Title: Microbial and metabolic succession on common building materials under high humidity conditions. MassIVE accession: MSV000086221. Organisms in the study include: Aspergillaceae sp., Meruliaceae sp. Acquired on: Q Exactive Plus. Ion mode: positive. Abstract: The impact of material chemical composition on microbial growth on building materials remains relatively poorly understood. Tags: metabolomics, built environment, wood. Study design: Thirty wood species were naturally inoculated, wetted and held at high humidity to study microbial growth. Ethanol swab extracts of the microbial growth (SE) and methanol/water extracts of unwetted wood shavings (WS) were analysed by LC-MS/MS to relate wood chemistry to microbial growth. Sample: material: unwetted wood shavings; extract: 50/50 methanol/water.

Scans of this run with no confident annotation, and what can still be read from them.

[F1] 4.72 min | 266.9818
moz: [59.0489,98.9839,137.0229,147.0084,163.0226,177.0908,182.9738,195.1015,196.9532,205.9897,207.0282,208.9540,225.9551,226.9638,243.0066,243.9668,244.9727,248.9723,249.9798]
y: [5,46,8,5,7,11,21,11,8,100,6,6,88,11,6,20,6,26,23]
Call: Likely inorganic or metal-containing ion. Confidence 0.80.

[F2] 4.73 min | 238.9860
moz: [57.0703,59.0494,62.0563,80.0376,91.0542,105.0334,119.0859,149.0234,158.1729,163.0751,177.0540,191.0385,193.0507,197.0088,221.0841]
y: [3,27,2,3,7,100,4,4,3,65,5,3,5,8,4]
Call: No formula scored well. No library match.

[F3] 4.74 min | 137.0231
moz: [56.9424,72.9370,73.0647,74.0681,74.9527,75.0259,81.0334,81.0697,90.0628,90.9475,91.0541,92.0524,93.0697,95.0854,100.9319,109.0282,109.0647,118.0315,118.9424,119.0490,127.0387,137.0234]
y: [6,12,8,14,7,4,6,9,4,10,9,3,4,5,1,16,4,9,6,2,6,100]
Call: Best ion formula, uncertain: C7H5O3+.
